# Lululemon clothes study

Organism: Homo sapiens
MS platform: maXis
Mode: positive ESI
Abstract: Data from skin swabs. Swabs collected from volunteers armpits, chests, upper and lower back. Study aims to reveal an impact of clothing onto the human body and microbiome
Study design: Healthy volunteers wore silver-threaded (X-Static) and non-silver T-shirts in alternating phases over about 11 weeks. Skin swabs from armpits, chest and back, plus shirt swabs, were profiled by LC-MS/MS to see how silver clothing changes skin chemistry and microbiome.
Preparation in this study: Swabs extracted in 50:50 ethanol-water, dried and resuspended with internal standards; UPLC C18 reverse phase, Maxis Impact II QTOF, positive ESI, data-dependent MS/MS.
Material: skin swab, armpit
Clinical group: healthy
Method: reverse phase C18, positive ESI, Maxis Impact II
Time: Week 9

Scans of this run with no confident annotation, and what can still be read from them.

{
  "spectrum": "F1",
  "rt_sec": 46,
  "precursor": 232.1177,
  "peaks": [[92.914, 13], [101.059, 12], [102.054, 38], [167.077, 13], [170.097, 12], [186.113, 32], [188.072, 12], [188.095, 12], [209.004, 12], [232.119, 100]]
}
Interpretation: Mass differences fit CH2O2 to 186.113. Best ion formula, uncertain: C10H18NO5+.

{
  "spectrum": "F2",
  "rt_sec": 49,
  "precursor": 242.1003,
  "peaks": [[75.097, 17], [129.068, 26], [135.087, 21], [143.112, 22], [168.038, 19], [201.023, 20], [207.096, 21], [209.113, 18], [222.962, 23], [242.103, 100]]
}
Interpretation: Composition C9H17NNaO5+; not identified further. Another ion of the same compound would help confirm this.

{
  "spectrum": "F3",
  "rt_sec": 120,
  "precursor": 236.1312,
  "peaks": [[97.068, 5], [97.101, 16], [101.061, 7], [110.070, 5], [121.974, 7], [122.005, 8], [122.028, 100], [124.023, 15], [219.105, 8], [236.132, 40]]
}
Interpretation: Likely formula C10H21NO3S ([M+H]+, ion C10H22NO3S+). This scan alone may not settle the call. (p = 0.92).
Ranked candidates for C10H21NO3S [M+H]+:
S-(1-hydroxy-3-methylhexan-3-yl)-cysteine, CCCC(C)(CCO)SCC(N)C(=O)O (0.37)
none of these (0.63)

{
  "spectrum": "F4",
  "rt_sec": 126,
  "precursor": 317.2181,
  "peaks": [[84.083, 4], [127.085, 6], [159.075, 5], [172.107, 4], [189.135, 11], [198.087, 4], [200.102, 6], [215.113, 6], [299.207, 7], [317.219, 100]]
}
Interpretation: Mass differences fit H2O to 299.207. Candidate ion formulas, none certain: C14H29N4O4+ 0.78. Top candidate: [M+H]+ of C14H28N4O4. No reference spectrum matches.

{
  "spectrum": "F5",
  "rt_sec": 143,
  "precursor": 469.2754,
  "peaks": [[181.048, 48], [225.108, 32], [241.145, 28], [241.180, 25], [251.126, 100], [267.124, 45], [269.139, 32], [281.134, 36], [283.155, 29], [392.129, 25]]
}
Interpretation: Formula: undetermined. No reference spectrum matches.

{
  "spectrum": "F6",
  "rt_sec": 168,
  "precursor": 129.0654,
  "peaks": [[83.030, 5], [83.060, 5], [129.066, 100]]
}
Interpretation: Mass differences fit CH2O2 to 83.060. Best ion formula, uncertain: C5H9N2O2+. This scan alone may not settle the call. (p = 0.84)

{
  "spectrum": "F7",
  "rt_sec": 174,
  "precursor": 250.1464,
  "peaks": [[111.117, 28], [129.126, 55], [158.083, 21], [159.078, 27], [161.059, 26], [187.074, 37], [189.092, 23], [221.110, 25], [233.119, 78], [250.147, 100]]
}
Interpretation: Mass differences fit NH3 to 233.119. Fragments with one fitting formula: 111.117 C8H15+. Candidate ion formulas, none certain: C14H20NO3+ 0.24. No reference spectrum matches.

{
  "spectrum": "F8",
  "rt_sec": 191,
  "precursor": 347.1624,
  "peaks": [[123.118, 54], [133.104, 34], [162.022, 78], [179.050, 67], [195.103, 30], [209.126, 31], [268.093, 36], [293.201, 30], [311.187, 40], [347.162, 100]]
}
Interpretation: Mass differences fit HCl to 311.187. Fragments with one fitting formula: 123.118 C9H15+. Formula: undetermined. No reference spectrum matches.

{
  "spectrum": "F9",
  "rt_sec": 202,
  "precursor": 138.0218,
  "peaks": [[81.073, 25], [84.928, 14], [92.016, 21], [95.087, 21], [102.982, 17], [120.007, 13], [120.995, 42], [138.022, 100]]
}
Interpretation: Mass differences fit NH3 to 120.995, CH2O2 to 92.016. Best ion formula, uncertain: C3H8NO3S+.

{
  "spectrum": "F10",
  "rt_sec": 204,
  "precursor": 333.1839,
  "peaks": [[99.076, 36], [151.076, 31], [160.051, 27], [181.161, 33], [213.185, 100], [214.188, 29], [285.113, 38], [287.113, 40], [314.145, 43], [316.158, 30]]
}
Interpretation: Mass differences fit NH3 to 316.158. Formula: undetermined. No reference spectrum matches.

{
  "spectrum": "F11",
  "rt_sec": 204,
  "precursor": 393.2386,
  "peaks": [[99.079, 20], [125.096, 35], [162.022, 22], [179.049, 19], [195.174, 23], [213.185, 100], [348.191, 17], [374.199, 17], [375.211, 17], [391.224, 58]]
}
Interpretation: Candidate ion formulas, none certain: C21H33N2O5+ 0.11. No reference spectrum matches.

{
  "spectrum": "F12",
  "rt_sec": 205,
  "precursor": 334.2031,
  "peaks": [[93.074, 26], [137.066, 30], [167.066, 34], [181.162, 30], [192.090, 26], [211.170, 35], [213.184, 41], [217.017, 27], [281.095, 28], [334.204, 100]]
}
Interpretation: Best ion formula, uncertain: C19H28NO4+. This scan alone may not settle the call. Much of the strong signal is not assigned to this ion.

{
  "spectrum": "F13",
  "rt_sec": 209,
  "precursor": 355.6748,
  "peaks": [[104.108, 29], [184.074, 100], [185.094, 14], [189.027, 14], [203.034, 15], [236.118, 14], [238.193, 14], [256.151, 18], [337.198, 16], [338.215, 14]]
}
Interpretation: Fragments with one fitting formula: 104.108 C5H14NO+. Formula: undetermined. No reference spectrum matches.

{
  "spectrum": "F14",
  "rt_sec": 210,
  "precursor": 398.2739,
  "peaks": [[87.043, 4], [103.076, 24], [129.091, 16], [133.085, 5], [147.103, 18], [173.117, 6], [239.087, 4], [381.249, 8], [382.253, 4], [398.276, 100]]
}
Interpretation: Mass differences fit NH3 to 381.249. Best ion formula, uncertain: C18H40NO8+. Another ion of the same compound would help confirm this. (p = 0.52)

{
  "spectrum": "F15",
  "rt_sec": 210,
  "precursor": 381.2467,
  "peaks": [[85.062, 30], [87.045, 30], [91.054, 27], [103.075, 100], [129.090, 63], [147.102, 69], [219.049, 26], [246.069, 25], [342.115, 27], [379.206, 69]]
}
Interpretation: Best ion formula, uncertain: C18H37O8+. This scan alone may not settle the call.

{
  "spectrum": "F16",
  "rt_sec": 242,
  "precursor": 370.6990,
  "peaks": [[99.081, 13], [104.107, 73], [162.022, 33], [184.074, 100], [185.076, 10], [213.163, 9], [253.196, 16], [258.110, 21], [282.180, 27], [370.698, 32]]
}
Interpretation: Fragments with one fitting formula: 104.107 C5H14NO+. Formula: undetermined. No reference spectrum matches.

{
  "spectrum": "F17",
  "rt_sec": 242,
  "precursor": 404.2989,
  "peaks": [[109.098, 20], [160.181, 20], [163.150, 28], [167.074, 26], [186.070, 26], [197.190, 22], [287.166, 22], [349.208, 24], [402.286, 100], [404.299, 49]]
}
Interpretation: Fragments with one fitting formula: 163.150 C12H19+, 160.181 C8H22N3+. Formula: undetermined. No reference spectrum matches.

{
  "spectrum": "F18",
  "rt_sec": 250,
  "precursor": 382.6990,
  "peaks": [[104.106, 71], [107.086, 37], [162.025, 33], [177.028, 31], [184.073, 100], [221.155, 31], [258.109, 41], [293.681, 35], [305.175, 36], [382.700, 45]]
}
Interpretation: Fragments with one fitting formula: 104.106 C5H14NO+. Formula: undetermined. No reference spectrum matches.

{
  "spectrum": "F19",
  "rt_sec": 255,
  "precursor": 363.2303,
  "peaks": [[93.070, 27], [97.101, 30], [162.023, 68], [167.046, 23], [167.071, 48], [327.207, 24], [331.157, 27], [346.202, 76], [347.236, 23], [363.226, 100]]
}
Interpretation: Mass differences fit NH3 to 346.202, 2 H2O to 327.207. Fragments with one fitting formula: 97.101 C7H13+. Candidate ion formulas, none certain: C17H35N2O4S+ 0.19; C20H31N2O4+ 0.13. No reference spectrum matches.

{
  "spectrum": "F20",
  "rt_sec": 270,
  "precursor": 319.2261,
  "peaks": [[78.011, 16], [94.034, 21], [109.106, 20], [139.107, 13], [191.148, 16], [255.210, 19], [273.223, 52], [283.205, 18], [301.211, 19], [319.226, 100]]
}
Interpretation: Mass differences fit 2 H2O to 283.205, CH2O2 to 273.223, CH2O2 + H2O to 255.210. Likely formula C20H30O3 ([M+H]+, ion C20H31O3+).

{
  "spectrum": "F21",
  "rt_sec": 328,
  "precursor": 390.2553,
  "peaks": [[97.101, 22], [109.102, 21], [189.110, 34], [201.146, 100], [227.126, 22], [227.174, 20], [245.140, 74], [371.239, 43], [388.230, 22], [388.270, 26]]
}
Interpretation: Best ion formula, uncertain: C20H37O7+. The selected precursor is its M+1 isotope peak.

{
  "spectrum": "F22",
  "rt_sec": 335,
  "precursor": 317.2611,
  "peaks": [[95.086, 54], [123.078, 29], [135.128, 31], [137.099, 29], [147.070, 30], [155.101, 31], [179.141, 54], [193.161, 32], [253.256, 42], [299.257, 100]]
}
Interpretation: Fragments with one fitting formula: 95.086 C7H11+. Formula: undetermined. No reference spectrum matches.

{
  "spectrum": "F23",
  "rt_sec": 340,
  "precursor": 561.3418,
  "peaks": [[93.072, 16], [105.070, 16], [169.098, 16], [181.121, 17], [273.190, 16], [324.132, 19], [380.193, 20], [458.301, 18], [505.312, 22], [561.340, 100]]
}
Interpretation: Best ion formula, uncertain: C27H54KO9+. Another ion of the same compound would help confirm this.

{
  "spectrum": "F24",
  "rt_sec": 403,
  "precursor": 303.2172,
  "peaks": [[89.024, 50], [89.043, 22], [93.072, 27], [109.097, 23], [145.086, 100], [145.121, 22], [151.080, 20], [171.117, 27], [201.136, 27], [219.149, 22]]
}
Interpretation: [M+H]+ of C16H30O5; best candidate, uncertain: dibutyl 2-butoxybutanedioate, CCCCOC(=O)CC(OCCCC)C(=O)OCCCC. This scan alone may not settle the call. (p = 0.67).
Ranked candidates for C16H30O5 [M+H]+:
dibutyl 2-butoxybutanedioate, CCCCOC(=O)CC(OCCCC)C(=O)OCCCC (0.67)
bis(2-methylpropyl) 2-(2-methylpropoxy)butanedioate, CC(C)COC(=O)CC(OCC(C)C)C(=O)OCC(C)C (0.03)
none of these (0.30)
